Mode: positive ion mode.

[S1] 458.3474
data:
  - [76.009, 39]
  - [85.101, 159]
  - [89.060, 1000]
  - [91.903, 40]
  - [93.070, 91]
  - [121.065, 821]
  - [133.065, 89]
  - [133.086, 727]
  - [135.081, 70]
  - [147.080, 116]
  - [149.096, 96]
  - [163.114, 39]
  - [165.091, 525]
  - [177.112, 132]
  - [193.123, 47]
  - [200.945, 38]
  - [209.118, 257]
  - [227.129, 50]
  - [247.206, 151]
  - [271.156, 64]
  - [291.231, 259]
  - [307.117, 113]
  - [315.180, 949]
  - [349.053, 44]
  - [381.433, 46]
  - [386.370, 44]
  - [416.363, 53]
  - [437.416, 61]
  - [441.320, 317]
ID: [M+NH4]+ of C25H44O6; a weak lead is CCCCCCCCCc1ccc(OCCOCCOCCOCCOCCO)cc1 or something close to it. Likely class: Benzene and substituted derivatives. RT 5.7 min.
Chance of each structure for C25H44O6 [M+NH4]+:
28% CCCCCCC(C)(C)c1ccc(OCCOCCOCCOCCOCCO)cc1
14% CCCCCCCCCc1ccc(OCCOCCOCCOCCOCCO)cc1
58% other
Annotated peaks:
85.101 = C6H13+
93.070 = C7H9+
121.065 = C8H9O+
133.065 = C9H9O+
135.081 = C9H11O+
147.080 = C10H11O+
149.096 = C10H13O+
165.091 = C10H13O2+
193.123 = C12H17O2+
209.118 = C12H17O3+
227.129 = C12H19O4+
247.206 = C17H27O+
315.180 = C16H27O6+
441.320 = C25H45O6+ (loss of NH3)

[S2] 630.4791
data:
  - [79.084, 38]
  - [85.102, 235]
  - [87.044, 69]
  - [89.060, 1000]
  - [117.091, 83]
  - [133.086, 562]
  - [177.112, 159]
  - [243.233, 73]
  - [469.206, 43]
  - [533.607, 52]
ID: [M+NH4]+ of C31H64O11; a weak lead is CCCCCCCCCCCOCCOCCOCCOCCOCCOCCOCCOCCOCCOCCO or something close to it. Likely class: Organooxygen compounds. RT 5.3 min.
Chance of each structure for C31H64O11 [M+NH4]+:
58% CCCCCCCCCCCOCCOCCOCCOCCOCCOCCOCCOCCOCCOCCO
42% other
Annotated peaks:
85.102 = C6H13+
87.044 = C4H7O2+
89.060 = C4H9O2+
117.091 = C6H13O2+
133.086 = C6H13O3+
177.112 = C8H17O4+
243.233 = C15H31O2+

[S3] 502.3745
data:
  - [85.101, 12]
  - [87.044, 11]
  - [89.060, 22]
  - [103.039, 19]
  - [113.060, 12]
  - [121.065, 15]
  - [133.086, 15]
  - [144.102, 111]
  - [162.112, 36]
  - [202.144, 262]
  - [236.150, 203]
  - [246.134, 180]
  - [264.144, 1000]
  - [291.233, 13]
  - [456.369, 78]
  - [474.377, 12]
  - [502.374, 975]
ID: Ion formula probably C27H52NO7+. RT 5.8 min.
Annotated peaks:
144.102 = C7H14NO2+
202.144 = C10H20NO3+
236.150 = C10H22NO5+
246.134 = C11H20NO5+
264.144 = C11H22NO6+
456.369 = C26H50NO5+ (loss of CH2O2)
502.374 = C27H52NO7+ precursor

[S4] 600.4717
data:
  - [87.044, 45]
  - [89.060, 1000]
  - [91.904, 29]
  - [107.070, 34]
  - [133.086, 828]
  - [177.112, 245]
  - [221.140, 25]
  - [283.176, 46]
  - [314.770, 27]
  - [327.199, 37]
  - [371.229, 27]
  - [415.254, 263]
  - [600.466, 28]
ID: [M+NH4]+ of C30H62O10; probably Polidocanol, CCCCCCCCCCCCOCCOCCOCCOCCOCCOCCOCCOCCOCCO or a near isomer. Likely class: Organooxygen compounds. RT 5.3 min.
Chance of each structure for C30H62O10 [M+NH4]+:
86% Polidocanol, CCCCCCCCCCCCOCCOCCOCCOCCOCCOCCOCCOCCOCCO
14% other
Annotated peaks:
87.044 = C4H7O2+
89.060 = C4H9O2+
133.086 = C6H13O3+
177.112 = C8H17O4+
283.176 = C12H27O7+
415.254 = C18H39O10+
600.466 = C30H66NO10+ precursor

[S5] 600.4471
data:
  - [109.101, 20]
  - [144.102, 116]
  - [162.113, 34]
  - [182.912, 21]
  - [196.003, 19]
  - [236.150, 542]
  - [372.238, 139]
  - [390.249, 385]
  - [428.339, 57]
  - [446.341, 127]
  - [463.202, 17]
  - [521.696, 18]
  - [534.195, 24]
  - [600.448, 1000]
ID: Candidate ion formulas, none certain: C33H62NO8+ 0.76. Under C33H62NO8+: assigned ions: 428.339 C24H46NO5+, 390.249 C19H36NO7+, 372.238 C19H34NO6+, 236.150 C10H22NO5+, 162.113 C7H16NO3+, 144.102 C7H14NO2+. RT 5.9 min.

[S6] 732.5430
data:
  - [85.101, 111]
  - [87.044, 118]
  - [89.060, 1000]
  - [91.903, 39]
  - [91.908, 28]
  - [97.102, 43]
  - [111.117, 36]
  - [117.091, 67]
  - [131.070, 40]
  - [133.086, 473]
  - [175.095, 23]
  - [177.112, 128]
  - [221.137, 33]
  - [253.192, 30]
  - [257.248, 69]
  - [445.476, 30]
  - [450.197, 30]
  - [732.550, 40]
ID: [M+NH4]+ of C36H74O13; a weak lead is CCCCCCCCCCCCOCCOCCOCCOCCOCCOCCOCCOCCOCCOCCOCCOCCO or something close to it. Likely class: Organooxygen compounds. RT 5.6 min.
Chance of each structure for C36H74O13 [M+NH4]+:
54% CCCCCCCCCCCCOCCOCCOCCOCCOCCOCCOCCOCCOCCOCCOCCOCCO
46% other
Annotated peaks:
85.101 = C6H13+
87.044 = C4H7O2+
89.060 = C4H9O2+
97.102 = C7H13+
117.091 = C6H13O2+
131.070 = C6H11O3+
133.086 = C6H13O3+
177.112 = C8H17O4+
257.248 = C16H33O2+
732.550 = C36H78NO13+ precursor

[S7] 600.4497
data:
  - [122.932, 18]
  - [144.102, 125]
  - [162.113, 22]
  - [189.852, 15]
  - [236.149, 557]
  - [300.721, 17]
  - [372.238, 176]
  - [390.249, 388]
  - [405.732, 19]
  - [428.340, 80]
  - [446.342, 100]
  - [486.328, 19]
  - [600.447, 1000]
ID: Candidate ion formulas, none certain: C33H62NO8+ 0.19. Small ions: 144.102 C7H14NO2+. RT 5.9 min.

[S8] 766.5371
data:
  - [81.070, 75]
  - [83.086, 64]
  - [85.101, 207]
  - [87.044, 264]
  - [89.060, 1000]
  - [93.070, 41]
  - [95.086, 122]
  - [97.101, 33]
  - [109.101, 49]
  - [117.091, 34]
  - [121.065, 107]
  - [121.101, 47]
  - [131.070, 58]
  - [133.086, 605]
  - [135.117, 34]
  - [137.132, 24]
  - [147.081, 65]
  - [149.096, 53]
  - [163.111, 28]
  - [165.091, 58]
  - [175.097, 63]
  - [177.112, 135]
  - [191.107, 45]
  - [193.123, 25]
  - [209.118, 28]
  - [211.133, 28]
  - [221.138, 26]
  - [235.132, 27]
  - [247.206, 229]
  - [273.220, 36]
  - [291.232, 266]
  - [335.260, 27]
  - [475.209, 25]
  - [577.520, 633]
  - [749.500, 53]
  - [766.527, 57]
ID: Small ions: 149.096 C10H13O+, 133.086 C6H13O3+, 131.070 C6H11O3+, 121.065 C8H9O+, 95.086 C7H11+, 89.060 C4H9O2+, 87.044 C4H7O2+, 85.101 C6H13+, 83.086 C6H11+, 81.070 C6H9+. RT 5.4 min.

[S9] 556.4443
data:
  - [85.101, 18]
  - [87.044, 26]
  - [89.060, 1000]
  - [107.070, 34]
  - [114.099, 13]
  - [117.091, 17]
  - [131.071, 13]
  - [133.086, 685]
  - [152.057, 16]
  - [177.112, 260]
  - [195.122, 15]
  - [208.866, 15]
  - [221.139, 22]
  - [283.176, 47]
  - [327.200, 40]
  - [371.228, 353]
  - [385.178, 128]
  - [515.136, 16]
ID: [M+NH4]+ of C28H58O9; probably Octaethylene glycol monododecyl ether, CCCCCCCCCCCCOCCOCCOCCOCCOCCOCCOCCOCCO or a near isomer. Likely class: Organooxygen compounds. RT 5.3 min.
Chance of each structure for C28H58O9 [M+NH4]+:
74% Octaethylene glycol monododecyl ether, CCCCCCCCCCCCOCCOCCOCCOCCOCCOCCOCCOCCO
26% other
Annotated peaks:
89.060 = C4H9O2+
133.086 = C6H13O3+
177.112 = C8H17O4+
283.176 = C12H27O7+
371.228 = C16H35O9+

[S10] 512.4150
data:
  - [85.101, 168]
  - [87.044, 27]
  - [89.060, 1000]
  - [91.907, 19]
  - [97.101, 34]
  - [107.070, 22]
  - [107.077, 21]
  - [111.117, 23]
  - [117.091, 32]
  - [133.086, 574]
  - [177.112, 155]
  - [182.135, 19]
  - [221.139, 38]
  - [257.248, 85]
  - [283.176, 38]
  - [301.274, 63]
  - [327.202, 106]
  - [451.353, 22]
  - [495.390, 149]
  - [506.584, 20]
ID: [M+NH4]+ of C26H54O8; probably Dodecylheptaglycol, CCCCCCCCCCCCOCCOCCOCCOCCOCCOCCOCCO or a near isomer. Likely class: Organooxygen compounds. RT 5.8 min.
Chance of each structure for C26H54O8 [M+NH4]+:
70% Dodecylheptaglycol, CCCCCCCCCCCCOCCOCCOCCOCCOCCOCCOCCO
30% other
Annotated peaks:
85.101 = C6H13+
89.060 = C4H9O2+
133.086 = C6H13O3+
177.112 = C8H17O4+
257.248 = C16H33O2+
327.202 = C14H31O8+
495.390 = C26H55O8+ (loss of NH3)

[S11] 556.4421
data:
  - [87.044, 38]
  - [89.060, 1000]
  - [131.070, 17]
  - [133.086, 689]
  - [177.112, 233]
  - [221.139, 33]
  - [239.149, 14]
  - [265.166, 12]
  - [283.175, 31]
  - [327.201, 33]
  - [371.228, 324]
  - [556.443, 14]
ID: [M+NH4]+ of C28H58O9; probably Octaethylene glycol monododecyl ether, CCCCCCCCCCCCOCCOCCOCCOCCOCCOCCOCCOCCO or a near isomer. Likely class: Organooxygen compounds. RT 5.6 min.
Chance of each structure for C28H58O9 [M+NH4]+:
75% Octaethylene glycol monododecyl ether, CCCCCCCCCCCCOCCOCCOCCOCCOCCOCCOCCOCCO
25% other
Annotated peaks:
89.060 = C4H9O2+
133.086 = C6H13O3+
177.112 = C8H17O4+
371.228 = C16H35O9+
556.443 = C28H62NO9+ precursor

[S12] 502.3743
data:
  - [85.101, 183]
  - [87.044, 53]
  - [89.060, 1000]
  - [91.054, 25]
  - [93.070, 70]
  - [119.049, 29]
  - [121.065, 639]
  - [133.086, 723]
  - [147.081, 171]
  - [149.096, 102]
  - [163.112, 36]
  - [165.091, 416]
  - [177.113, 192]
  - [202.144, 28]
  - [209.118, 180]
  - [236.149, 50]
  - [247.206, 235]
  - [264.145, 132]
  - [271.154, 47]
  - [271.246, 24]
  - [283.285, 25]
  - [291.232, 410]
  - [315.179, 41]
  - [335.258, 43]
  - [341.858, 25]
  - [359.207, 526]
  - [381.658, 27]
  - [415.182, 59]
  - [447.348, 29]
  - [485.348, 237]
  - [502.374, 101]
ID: [M+NH4]+ of C27H48O7; a weak lead is CCCCCCCCCc1ccc(OCCOCCOCCOCCOCCOCCO)cc1 or something close to it. Likely class: Benzene and substituted derivatives. RT 5.7 min.
Chance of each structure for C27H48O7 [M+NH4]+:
21% CCCCCCC(C)(C)c1ccc(OCCOCCOCCOCCOCCOCCO)cc1
14% CCCCCCCCCc1ccc(OCCOCCOCCOCCOCCOCCO)cc1
65% other
Annotated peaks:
85.101 = C6H13+
87.044 = C4H7O2+
93.070 = C7H9+
121.065 = C8H9O+
147.081 = C10H11O+
149.096 = C10H13O+
165.091 = C10H13O2+
209.118 = C12H17O3+
236.149 = C10H22NO5+
247.206 = C17H27O+
264.145 = C11H22NO6+
271.154 = C14H23O5+
359.207 = C18H31O7+
485.348 = C27H49O7+ (loss of NH3)
502.374 = C27H52NO7+ precursor

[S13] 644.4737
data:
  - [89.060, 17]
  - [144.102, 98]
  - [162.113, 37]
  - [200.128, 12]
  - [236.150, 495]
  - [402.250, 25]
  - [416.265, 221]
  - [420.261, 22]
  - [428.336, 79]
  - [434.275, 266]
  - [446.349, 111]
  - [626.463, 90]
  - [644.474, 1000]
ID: Ion formula probably C35H66NO9+. RT 5.9 min.
Annotated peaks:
144.102 = C7H14NO2+
162.113 = C7H16NO3+
236.150 = C10H22NO5+
402.250 = C20H36NO7+
416.265 = C21H38NO7+
420.261 = C20H38NO8+
428.336 = C24H46NO5+
434.275 = C21H40NO8+
446.349 = C24H48NO6+
626.463 = C35H64NO8+ (loss of H2O)
644.474 = C35H66NO9+ precursor

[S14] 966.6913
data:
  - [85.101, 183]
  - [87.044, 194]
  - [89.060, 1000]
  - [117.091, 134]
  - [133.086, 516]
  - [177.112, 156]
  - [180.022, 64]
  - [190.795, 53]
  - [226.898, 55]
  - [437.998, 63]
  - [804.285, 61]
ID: [M+NH4]+ of C47H96O18; a weak lead is CCCCCCCCCCCCCOCCOCCOCCOCCOCCOCCOCCOCCOCCOCCOCCOCCOCCOCCOCCOCCOCCO or something close to it. RT 5.6 min.
Chance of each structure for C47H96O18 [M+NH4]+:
30% CCCCCCCCCCCCCOCCOCCOCCOCCOCCOCCOCCOCCOCCOCCOCCOCCOCCOCCOCCOCCOCCO
11% CC(C)CCCCCCCCCCOCCOCCOCCOCCOCCOCCOCCOCCOCCOCCOCCOCCOCCOCCOCCOCCOCCO
59% other
Annotated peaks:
85.101 = C6H13+
87.044 = C4H7O2+
89.060 = C4H9O2+
117.091 = C6H13O2+
133.086 = C6H13O3+
177.112 = C8H17O4+

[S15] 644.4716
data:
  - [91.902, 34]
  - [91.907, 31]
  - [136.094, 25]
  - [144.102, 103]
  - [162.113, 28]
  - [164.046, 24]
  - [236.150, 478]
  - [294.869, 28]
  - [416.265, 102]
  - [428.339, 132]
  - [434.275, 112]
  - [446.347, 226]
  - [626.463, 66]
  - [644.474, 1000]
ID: Ion formula probably C35H66NO9+. RT 5.9 min.
Annotated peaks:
144.102 = C7H14NO2+
162.113 = C7H16NO3+
236.150 = C10H22NO5+
416.265 = C21H38NO7+
428.339 = C24H46NO5+
434.275 = C21H40NO8+
446.347 = C24H48NO6+
626.463 = C35H64NO8+ (loss of H2O)
644.474 = C35H66NO9+ precursor

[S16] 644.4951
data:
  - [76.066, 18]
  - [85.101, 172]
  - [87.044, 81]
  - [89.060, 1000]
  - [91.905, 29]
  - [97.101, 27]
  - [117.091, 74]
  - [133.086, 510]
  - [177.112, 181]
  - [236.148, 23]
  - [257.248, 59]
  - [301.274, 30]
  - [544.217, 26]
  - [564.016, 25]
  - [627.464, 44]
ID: [M+NH4]+ of C32H66O11; a weak lead is CCCCCCCCCCCCOCCOCCOCCOCCOCCOCCOCCOCCOCCOCCO or something close to it. Likely class: Organooxygen compounds. RT 5.7 min.
Chance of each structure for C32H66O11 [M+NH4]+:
67% CCCCCCCCCCCCOCCOCCOCCOCCOCCOCCOCCOCCOCCOCCO
3% CC(C)CC(C)CC(CC(C)C)OCCOCCOCCOCCOCCOCCOCCOCCOCCOCCO
30% other
Annotated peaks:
85.101 = C6H13+
87.044 = C4H7O2+
89.060 = C4H9O2+
117.091 = C6H13O2+
133.086 = C6H13O3+
177.112 = C8H17O4+
257.248 = C16H33O2+

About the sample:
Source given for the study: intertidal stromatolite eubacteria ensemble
MS platform: Q Exactive
Preparation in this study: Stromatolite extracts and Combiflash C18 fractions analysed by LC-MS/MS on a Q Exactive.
Sample: setting: intertidal pool
Study: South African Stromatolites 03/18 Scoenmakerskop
